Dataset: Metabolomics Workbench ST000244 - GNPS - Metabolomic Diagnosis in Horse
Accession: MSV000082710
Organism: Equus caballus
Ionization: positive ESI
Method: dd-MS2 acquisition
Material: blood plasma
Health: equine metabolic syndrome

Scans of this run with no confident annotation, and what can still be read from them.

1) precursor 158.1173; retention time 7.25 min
m/z 55.9352 y 0.137
m/z 56.9655 y 0.074
m/z 69.0705 y 0.092 ion C5H9+ (loss of C3H7NO2)
m/z 72.0814 y 0.150 ion C4H10N+ (loss of C4H6O2)
m/z 84.0813 y 0.091 ion C5H10N+ (loss of C3H6O2)
m/z 95.0859 y 0.178 ion C7H11+ (loss of CH5NO2)
m/z 100.0760 y 0.380 ion C5H10NO+ (loss of C3H6O)
m/z 112.0760 y 0.270 ion C6H10NO+ (loss of C2H6O)
m/z 112.1123 y 1.000 ion C7H14N+ (loss of CH2O2)
m/z 125.0027 y 0.080
m/z 128.9507 y 0.094
m/z 146.9611 y 0.095
m/z 153.9556 y 0.078
m/z 158.1173 y 0.110 ion C8H16NO2+ (precursor)
ID: Likely formula C8H15NO2 ([M+H]+, ion C8H16NO2+). Likely class: Carboxylic acids and derivatives.
Chance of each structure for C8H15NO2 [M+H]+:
  1-aminocycloheptanecarboxylic acid, NC1(C(=O)O)CCCCCC1 (0.22)
  NC(C(=O)O)C1CCCCC1 (0.03)
  other (0.75)

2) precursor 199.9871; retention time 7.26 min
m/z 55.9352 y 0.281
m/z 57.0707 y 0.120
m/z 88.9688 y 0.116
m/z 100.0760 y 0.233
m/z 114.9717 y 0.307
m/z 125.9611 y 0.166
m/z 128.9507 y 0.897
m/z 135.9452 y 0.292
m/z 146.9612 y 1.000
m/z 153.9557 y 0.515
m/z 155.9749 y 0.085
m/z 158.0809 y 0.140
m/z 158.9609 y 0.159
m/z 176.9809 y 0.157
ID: Reads as inorganic or metal-containing ion.

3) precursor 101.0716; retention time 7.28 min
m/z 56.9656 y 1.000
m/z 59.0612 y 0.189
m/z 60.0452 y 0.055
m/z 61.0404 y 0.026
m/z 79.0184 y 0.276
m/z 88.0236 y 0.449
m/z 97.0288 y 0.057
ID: Ion formula probably C4H9N2O+. The call may need more than this one scan. Much of the strong signal is not assigned to this ion.
